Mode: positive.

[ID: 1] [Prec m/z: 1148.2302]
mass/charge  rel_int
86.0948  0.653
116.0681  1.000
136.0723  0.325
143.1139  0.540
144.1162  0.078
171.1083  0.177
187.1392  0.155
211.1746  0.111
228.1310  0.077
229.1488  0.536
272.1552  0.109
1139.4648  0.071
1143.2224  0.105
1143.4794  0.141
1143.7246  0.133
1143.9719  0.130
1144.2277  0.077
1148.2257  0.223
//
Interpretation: Fragments with one fitting formula: 86.0948 C5H12N+. Possible markers: 86.0948 (leucine or isoleucine immonium). Formula: undetermined. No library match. Retention 316 s.

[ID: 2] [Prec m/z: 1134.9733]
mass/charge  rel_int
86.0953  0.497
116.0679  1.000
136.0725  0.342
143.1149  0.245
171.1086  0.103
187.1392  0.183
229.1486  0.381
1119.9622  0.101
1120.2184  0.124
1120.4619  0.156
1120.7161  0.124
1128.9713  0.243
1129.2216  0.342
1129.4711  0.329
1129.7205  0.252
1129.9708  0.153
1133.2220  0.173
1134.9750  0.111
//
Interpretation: Fragments with one fitting formula: 86.0953 C5H12N+. Possible markers: 86.0953 (leucine or isoleucine immonium). Formula: undetermined. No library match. Retention 316 s.

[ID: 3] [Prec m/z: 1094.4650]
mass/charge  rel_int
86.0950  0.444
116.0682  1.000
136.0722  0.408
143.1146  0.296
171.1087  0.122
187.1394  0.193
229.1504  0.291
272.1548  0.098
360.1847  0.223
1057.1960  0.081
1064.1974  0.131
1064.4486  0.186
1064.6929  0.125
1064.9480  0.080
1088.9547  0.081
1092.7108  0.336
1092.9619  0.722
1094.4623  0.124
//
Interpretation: Losses from the precursor: CH2O to 1064.4486. Fragments with one fitting formula: 116.0682 C5H10NO2+, 86.0950 C5H12N+. Possible markers: 86.0950 (leucine or isoleucine immonium). Formula: undetermined. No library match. Retention 320 s.

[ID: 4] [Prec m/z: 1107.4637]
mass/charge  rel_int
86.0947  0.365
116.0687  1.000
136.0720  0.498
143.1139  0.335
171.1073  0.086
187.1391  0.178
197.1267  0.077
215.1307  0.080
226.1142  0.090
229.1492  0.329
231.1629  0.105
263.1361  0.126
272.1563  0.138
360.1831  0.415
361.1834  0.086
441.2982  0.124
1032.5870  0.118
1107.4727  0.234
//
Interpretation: Fragments with one fitting formula: 116.0687 C5H10NO2+, 86.0947 C5H12N+. Possible markers: 86.0947 (leucine or isoleucine immonium). Formula: undetermined. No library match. Retention 320 s.

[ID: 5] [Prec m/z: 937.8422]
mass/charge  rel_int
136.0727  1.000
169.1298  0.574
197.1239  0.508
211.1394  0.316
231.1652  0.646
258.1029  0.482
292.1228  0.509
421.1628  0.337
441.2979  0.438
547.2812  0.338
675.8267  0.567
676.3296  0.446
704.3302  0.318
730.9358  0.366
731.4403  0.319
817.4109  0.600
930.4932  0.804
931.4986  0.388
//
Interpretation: Formula: undetermined. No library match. Retention 321 s.

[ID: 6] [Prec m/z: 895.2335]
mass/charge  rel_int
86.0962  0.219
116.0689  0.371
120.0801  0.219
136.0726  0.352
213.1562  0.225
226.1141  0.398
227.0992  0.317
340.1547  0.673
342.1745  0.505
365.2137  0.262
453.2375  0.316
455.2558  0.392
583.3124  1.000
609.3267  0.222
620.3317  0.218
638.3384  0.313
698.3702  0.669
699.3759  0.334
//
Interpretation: Fragments with one fitting formula: 116.0689 C5H10NO2+, 86.0962 C5H12N+. Possible markers: 86.0962 (leucine or isoleucine immonium). Formula: undetermined. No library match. Retention 323 s.

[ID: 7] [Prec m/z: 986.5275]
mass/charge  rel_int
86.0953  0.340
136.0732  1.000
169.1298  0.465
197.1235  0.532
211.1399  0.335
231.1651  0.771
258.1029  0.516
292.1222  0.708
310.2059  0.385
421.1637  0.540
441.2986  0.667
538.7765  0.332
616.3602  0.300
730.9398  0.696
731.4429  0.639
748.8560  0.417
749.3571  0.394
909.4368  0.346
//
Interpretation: Fragments with one fitting formula: 86.0953 C5H12N+. Possible markers: 86.0953 (leucine or isoleucine immonium). Formula: undetermined. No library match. Retention 324 s.

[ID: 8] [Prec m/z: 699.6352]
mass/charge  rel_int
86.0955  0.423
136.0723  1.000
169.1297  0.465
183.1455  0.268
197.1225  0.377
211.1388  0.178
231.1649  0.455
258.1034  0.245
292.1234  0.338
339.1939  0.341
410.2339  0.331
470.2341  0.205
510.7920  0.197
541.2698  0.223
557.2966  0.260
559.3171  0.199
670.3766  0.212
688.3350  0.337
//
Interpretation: Fragments with one fitting formula: 86.0955 C5H12N+. Possible markers: 86.0955 (leucine or isoleucine immonium). Formula: undetermined. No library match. Retention 329 s.

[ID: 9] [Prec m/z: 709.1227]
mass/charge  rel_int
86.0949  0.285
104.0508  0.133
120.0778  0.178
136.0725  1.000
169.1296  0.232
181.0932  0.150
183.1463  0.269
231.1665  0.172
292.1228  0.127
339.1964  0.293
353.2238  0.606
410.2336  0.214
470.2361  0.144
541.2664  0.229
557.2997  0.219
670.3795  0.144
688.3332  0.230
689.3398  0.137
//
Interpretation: Fragments with one fitting formula: 86.0949 C5H12N+. Possible markers: 86.0949 (leucine or isoleucine immonium). Formula: undetermined. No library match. Retention 329 s.

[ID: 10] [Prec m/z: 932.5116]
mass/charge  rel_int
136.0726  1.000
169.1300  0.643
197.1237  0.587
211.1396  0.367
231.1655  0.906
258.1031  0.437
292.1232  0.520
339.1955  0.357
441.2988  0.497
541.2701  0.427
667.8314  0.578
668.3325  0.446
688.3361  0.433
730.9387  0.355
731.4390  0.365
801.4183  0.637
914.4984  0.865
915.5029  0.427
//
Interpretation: Losses from the precursor: H2O to 914.4984. Formula: undetermined. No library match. Retention 330 s.

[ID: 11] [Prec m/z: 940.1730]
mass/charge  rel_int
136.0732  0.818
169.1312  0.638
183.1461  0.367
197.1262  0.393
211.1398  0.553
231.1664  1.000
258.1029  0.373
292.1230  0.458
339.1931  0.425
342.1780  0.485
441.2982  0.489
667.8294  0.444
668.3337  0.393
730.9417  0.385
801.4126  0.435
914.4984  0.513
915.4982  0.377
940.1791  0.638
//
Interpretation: Formula: undetermined. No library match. Retention 332 s.

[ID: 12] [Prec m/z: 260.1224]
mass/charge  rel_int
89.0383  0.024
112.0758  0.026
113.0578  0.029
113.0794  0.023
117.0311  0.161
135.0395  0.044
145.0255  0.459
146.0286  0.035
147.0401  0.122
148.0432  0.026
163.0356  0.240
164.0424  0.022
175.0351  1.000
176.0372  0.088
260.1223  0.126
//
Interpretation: Tentative composition C13H19NNaO3+. This ion alone may not settle the call. Retention 332 s.

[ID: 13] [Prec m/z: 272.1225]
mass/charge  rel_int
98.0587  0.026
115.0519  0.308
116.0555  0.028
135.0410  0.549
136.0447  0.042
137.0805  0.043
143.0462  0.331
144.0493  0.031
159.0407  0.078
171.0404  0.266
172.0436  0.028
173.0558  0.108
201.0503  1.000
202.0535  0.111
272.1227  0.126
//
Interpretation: Tentative formulas, best first: C11H18N3O5+ 0.32. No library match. Retention 335 s.

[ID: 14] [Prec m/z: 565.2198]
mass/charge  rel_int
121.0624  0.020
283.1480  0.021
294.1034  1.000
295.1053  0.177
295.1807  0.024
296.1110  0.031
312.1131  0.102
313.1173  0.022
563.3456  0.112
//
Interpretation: Tentative composition C32H34N2NaO6+. Retention 336 s.

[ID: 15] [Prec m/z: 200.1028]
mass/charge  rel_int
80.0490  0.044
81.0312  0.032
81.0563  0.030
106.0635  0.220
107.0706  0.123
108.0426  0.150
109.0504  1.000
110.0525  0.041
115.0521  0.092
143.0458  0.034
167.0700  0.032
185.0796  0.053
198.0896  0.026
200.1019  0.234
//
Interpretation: Tentatively 3-(4-methylanilino)phenol, Cc1ccc(Nc2cccc(O)c2)cc1 or a related isomer (C13H13NO, [M+H]+). Class: Benzene and substituted derivatives. Retention 337 s.

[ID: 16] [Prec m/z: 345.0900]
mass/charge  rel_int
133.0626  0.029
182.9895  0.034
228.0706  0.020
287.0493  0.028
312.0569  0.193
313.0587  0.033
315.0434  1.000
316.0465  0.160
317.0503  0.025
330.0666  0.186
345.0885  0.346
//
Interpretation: Tentative formulas, best first: C17H17N2O4S+ 0.14. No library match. Retention 347 s.

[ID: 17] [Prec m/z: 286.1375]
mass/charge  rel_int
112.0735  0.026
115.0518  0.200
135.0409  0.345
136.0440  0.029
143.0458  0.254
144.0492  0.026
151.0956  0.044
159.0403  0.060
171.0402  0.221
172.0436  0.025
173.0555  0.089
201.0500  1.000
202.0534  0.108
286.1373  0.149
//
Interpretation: Tentative formulas, best first: C12H20N3O5+ 0.46. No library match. Retention 362 s.

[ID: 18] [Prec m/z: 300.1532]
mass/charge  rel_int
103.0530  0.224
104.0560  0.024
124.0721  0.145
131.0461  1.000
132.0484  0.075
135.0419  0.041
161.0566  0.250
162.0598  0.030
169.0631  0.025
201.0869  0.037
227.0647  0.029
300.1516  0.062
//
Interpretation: Tentative formulas, best first: C13H22N3O5+ 0.30. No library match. Retention 365 s.

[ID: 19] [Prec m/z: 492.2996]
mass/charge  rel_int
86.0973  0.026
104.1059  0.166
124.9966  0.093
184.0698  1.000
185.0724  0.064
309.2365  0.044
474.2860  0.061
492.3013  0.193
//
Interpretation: Ion formula C24H47NO7P+; adduct and structure open. A better scan would help confirm this. Retention 376 s.

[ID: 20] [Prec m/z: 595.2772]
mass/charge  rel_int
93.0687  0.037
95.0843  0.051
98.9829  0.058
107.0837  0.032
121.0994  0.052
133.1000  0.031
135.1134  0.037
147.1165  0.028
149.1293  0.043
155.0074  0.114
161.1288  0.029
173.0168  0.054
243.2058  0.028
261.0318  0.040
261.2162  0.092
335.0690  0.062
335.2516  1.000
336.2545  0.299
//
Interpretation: Likely the lipid LPI 18:3 (C27H47O12P, [M+H]+). Retention 378 s.

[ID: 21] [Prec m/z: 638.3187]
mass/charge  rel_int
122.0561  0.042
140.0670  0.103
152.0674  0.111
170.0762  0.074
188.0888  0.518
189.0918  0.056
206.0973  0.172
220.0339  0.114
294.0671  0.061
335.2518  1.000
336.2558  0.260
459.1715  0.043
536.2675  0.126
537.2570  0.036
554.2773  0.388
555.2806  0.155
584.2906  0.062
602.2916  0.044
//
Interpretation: Tentatively Hexosyl LPE 18:3, CCC=CCC=CCC=CCCCCCCCC(=O)OC(CO)COP(=O)(O)OCCNC1OC(CO)C(O)C(O)C1O or a related isomer (C29H52NO12P, [M+H]+). Retention 381 s.
Ranked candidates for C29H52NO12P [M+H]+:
  Hexosyl LPE 18:3, CCC=CCC=CCC=CCCCCCCCC(=O)OC(CO)COP(=O)(O)OCCNC1OC(CO)C(O)C(O)C1O: 19%
  CCC=CCC=CCC=CCCCCCCCC(=O)OCC(O)COP(=O)(O)OCCNCC1(O)OCC(O)C(O)C1O (in silico): 7%
  CCC=CCC=CCC=CCCCCCCCC(=O)OC(CO)COP(=O)(O)OCCNCC1(O)OCC(O)C(O)C1O (in silico): 4%
  other: 70%

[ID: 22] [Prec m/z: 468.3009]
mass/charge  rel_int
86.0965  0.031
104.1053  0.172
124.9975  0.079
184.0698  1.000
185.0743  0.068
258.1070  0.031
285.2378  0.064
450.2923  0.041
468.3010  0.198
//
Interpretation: Tentative composition C22H47NO7P+. A better scan would help confirm this. Retention 385 s.

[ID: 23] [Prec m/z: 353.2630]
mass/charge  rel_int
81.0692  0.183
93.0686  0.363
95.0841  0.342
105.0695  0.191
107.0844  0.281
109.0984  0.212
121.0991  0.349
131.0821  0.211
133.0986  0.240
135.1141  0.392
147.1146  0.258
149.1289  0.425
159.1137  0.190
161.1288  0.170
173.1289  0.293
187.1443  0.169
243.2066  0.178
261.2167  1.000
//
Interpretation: Formula: undetermined. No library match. Retention 386 s.

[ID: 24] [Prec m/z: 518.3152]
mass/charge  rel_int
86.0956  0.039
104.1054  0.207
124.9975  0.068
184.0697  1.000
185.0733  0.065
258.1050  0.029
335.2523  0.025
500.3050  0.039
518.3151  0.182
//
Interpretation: Ion formula C26H49NO7P+; adduct and structure open. This ion alone may not settle the call. Retention 391 s.

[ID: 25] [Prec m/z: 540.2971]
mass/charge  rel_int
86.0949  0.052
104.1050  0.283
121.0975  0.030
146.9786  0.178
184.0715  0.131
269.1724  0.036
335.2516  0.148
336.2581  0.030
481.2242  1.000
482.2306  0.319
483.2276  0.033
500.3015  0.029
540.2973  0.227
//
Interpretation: Losses from the precursor: C3H9N to 481.2242. Ion formula C26H48NNaO7P+; adduct and structure open. Retention 392 s.

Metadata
Source given for the study: food metagenome
Instrument: maXis
Preparation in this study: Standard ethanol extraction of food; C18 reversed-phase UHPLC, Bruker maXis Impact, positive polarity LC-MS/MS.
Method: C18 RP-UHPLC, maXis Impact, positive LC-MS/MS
Extract: ethanol
Material: Peanut_butter
Data set: GFOP - Food - Plate13 complex
